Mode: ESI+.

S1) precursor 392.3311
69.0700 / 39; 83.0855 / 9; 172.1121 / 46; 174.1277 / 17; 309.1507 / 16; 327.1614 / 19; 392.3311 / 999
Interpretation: Likely formula C28H41N ([M+H]+, ion C28H42N+).
Structure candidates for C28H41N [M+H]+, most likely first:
  CC(C)C(C)C=CC(C)C1CCC2C3=C(CCC21C)C1(C)CCC(=N)C=C1C=C3 (in silico), p=0.21
  other, p=0.79
Peak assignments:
  69.0700 C5H9+
  83.0855 C6H11+
  172.1121 C12H14N+
  174.1277 C12H16N+
  392.3311 C28H42N+ precursor

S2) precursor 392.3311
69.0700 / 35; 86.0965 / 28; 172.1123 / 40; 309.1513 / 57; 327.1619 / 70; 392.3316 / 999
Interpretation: Best ion formula, uncertain: C28H42N+. This scan alone may not settle the call.

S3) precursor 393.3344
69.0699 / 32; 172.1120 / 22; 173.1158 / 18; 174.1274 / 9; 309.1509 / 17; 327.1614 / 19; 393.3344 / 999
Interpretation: Likely formula C28H41N ([M+H]+, ion C28H42N+). The selected precursor is its M+1 isotope peak.

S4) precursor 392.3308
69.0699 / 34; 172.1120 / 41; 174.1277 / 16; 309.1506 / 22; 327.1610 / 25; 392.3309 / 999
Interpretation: Likely formula C28H41N ([M+H]+, ion C28H42N+). This scan alone may not settle the call.
Structure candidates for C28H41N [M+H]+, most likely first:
  CC(C)C(C)C=CC(C)C1CCC2C3=C(CCC21C)C1(C)CCC(=N)C=C1C=C3 (in silico), p=0.13
  other, p=0.87
Peak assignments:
  69.0699 C5H9+
  172.1120 C12H14N+
  174.1277 C12H16N+
  392.3309 C28H42N+ precursor

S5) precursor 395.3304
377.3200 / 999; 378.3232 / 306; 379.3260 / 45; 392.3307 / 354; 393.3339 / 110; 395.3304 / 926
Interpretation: Best ion formula, uncertain: C28H43O+. Likely class: Steroids and steroid derivatives.
Structure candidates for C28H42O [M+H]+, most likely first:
  dehydroergosterol, CC(C)C(C)C=CC(C)C1CCC2C3=CC=C4CC(O)CCC4(C)C3=CCC21C, p=0.23
  other, p=0.77
Peak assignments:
  377.3200 C28H41+ loss of H2O
  395.3304 C28H43O+ precursor

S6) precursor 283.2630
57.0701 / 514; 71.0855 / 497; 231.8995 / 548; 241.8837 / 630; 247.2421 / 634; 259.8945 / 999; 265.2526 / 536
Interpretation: The ion is C18H35O2+.
Peak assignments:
  57.0701 C4H9+
  71.0855 C5H11+
  247.2421 C18H31+ loss of 2 H2O
  265.2526 C18H33O+ loss of H2O

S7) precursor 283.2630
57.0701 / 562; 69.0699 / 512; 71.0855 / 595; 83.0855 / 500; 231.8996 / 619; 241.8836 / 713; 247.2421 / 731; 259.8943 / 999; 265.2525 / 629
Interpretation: Likely formula C18H34O2 ([M+H]+, ion C18H35O2+).
Peak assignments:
  57.0701 C4H9+
  69.0699 C5H9+
  71.0855 C5H11+
  83.0855 C6H11+
  247.2421 C18H31+ loss of 2 H2O
  265.2525 C18H33O+ loss of H2O

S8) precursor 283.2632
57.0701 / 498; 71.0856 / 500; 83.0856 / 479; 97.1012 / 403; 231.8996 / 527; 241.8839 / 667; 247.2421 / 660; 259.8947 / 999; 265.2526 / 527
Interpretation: Likely formula C18H34O2 ([M+H]+, ion C18H35O2+).
Peak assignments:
  57.0701 C4H9+
  71.0856 C5H11+
  83.0856 C6H11+
  97.1012 C7H13+ loss of C11H22O2
  247.2421 C18H31+ loss of 2 H2O
  265.2526 C18H33O+ loss of H2O

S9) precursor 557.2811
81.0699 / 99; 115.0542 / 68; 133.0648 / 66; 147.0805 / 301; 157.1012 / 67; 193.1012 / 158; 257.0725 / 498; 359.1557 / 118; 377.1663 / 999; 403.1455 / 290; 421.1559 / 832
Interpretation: Tentative formulas, best first: C34H38FN2O4+ (100% of fragment height); C35H42O4P+ (100% of fragment height); C25H41N4O10+ (100% of fragment height). If right, neutral C34H37FN2O4, [M+H]+. Assuming C34H38FN2O4+: fragment formulas: 421.1559 C24H22FN2O4+, 403.1455 C24H20FN2O3+, 377.1663 C23H22FN2O2+, 359.1557 C23H20FN2O+, 257.0725 C14H10FN2O2+, 193.1012 C15H13+, 157.1012 C12H13+, 147.0805 C10H11O+, 133.0648 C9H9O+, 115.0542 C9H7+, 81.0699 C6H9+.

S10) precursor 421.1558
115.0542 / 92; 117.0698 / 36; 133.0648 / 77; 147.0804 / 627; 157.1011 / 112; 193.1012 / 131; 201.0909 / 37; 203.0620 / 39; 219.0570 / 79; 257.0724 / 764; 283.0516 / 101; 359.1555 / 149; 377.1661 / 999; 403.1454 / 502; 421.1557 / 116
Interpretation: Precursor loses H2O to 403.1454, CO2 to 377.1661. Tentative formulas, best first: C25H26O4P+ (100% of fragment height); C15H25N4O10+ (100% of fragment height). Assuming C25H26O4P+: assigned ions: 403.1454 C25H24O3P+, 283.0516 C16H12O3P+, 193.1012 C15H13+, 157.1011 C12H13+, 147.0804 C10H11O+, 133.0648 C9H9O+, 115.0542 C9H7+.

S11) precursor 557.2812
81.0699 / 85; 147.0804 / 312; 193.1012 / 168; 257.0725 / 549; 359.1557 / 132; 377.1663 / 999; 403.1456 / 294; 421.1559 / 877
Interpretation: Tentative formulas, best first: C34H38FN2O4+ (100% of fragment height); C35H42O4P+ (100% of fragment height); C25H41N4O10+ (100% of fragment height). If right, neutral C34H37FN2O4, [M+H]+. Assuming C34H38FN2O4+: main product ions: 421.1559 C24H22FN2O4+, 403.1456 C24H20FN2O3+, 377.1663 C23H22FN2O2+, 359.1557 C23H20FN2O+, 257.0725 C14H10FN2O2+, 193.1012 C15H13+, 147.0804 C10H11O+, 81.0699 C6H9+.

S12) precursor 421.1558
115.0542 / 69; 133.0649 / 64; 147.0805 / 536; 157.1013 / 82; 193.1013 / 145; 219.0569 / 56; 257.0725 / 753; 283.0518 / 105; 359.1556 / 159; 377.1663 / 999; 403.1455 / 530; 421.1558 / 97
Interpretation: Precursor loses H2O to 403.1455, CO2 to 377.1663. Tentative formulas, best first: C25H26O4P+ (100% of fragment height); C15H25N4O10+ (100% of fragment height). If right, neutral C25H25O4P, [M+H]+. Assuming C25H26O4P+: peaks explained: 403.1455 C25H24O3P+, 283.0518 C16H12O3P+, 193.1013 C15H13+, 157.1013 C12H13+, 147.0805 C10H11O+, 133.0649 C9H9O+, 115.0542 C9H7+.

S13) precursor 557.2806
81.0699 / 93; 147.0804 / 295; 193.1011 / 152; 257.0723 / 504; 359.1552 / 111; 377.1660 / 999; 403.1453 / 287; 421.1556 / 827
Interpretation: Tentative formulas, best first: C34H38FN2O4+ (100% of fragment height). If right, neutral C34H37FN2O4, [M+H]+. Assuming C34H38FN2O4+: assigned ions: 421.1556 C24H22FN2O4+, 403.1453 C24H20FN2O3+, 359.1552 C23H20FN2O+, 257.0723 C14H10FN2O2+, 193.1011 C15H13+, 147.0804 C10H11O+, 81.0699 C6H9+.

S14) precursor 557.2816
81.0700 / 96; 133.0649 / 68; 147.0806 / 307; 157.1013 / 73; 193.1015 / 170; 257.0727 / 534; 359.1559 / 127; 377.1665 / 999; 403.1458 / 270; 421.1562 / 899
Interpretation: Tentative formulas, best first: C34H38FN2O4+ (100% of fragment height); C25H41N4O10+ (100% of fragment height); C35H42O4P+ (100% of fragment height). If right, neutral C34H37FN2O4, [M+H]+. Assuming C34H38FN2O4+: fragments: 421.1562 C24H22FN2O4+, 403.1458 C24H20FN2O3+, 377.1665 C23H22FN2O2+, 359.1559 C23H20FN2O+, 257.0727 C14H10FN2O2+, 147.0806 C10H11O+, 133.0649 C9H9O+, 81.0700 C6H9+.

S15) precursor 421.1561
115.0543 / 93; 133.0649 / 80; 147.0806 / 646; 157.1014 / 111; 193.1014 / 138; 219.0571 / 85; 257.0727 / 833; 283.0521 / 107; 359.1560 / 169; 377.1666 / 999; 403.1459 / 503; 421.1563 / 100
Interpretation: Precursor loses H2O to 403.1459, CO2 to 377.1666. Tentative formulas, best first: C15H25N4O10+ (100% of fragment height); C25H26O4P+ (100% of fragment height). If right, neutral C15H24N4O10, [M+H]+. Assuming C15H25N4O10+: assigned ions: 403.1459 C15H23N4O9+, 377.1666 C14H25N4O8+, 359.1560 C14H23N4O7+, 283.0521 C6H11N4O9+, 257.0727 C5H13N4O8+, 157.1014 C12H13+, 147.0806 C10H11O+, 133.0649 C9H9O+, 115.0543 C9H7+.
